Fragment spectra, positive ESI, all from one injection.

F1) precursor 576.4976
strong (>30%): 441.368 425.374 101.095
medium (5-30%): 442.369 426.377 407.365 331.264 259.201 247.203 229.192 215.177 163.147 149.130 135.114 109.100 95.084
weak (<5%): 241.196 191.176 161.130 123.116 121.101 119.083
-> By mass alone: 163.147 C12H19+, 109.100 C8H13+. Formula: undetermined. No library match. Elutes at 18.2 min.

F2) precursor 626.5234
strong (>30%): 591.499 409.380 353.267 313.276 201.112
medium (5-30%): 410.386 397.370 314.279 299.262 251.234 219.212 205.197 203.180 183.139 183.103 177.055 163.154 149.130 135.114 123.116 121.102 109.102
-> By mass alone: 163.154 C6H19N4O+, 123.116 C9H15+. Formula: undetermined. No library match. Elutes at 18.4 min.

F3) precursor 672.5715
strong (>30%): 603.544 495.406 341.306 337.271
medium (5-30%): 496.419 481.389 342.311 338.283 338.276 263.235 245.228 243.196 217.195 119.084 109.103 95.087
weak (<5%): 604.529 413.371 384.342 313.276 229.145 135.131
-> Tentative composition C39H78NO7+. Confidence 0.74. Elutes at 18.6 min.
Peaks: 119.084: C9H11+ | 263.235: C18H31O+ | 337.271: C21H37O3+ | 338.283: C24H36N+ | 341.306: C24H39N+•

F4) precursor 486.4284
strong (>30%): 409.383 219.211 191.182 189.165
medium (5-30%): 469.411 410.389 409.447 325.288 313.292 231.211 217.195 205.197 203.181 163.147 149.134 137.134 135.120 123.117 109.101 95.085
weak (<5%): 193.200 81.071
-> By mass alone: 163.147 C12H19+, 95.085 C7H11+. Formula: undetermined. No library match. Elutes at 18.6 min.

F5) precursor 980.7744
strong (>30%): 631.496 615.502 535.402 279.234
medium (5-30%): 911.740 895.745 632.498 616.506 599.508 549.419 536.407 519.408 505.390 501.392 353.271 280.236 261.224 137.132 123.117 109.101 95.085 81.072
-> By mass alone: 137.132 C10H17+, 95.085 C7H11+. Formula: undetermined. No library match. Elutes at 18.6 min.

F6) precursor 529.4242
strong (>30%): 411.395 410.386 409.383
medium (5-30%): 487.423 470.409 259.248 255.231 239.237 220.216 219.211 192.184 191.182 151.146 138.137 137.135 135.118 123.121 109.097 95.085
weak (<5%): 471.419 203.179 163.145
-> Tentative composition C31H61O4S+. Some main peaks are unassigned, so the spectrum may be mixed. Elutes at 18.8 min.

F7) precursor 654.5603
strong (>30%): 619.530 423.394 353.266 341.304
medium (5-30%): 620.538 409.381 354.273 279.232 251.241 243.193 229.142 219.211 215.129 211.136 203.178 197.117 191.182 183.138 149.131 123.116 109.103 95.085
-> By mass alone: 123.116 C9H15+, 95.085 C7H11+. Formula: undetermined. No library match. Elutes at 18.9 min.

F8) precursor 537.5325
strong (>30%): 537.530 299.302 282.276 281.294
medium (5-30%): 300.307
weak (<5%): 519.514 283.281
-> Tentatively N-[2-(hexadecanoylamino)ethyl]hexadecanamide, CCCCCCCCCCCCCCCC(=O)NCCNC(=O)CCCCCCCCCCCCCCC or a related isomer (C34H68N2O2, [M+H]+). Confidence 0.66. Elutes at 19.0 min.
Peaks: 281.294: C18H37N2+ | 282.276: C18H36NO+ | 299.302: C18H39N2O+ | 537.530: C34H69N2O2+ precursor
Candidates for C34H68N2O2 [M+H]+, with the chance of each: N-[2-(hexadecanoylamino)ethyl]hexadecanamide, CCCCCCCCCCCCCCCC(=O)NCCNC(=O)CCCCCCCCCCCCCCC, p=66% | none of these, p=34%

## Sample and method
Organism: Euphorbia abdelkuri
Instrument: maXis
Preparation in this study: Frozen whole plants ground, extracted with ethyl acetate then acetonitrile under sonication, redissolved at 10 mg/ml in methanol/acetonitrile 3:7 with ammonium formate; qTOF maXis II, ESI positive, reverse phase C18.
Study design: Pooled ethyl acetate extracts of 43 Euphorbia species from a botanical garden greenhouse were profiled by LC-MS/MS to compare specialized metabolite diversity across species and subgeneric clades. The design is a species survey with one pooled extract per species.
Run details: material: whole plant, pooled specimens; extract: ethyl acetate then acetonitrile; setting: botanical garden greenhouse; method: LC-MS/MS reverse phase C18, ESI positive, qTOF maXis II
Data set: Metabolomic profiles of 43 Euphorbia species
Accession: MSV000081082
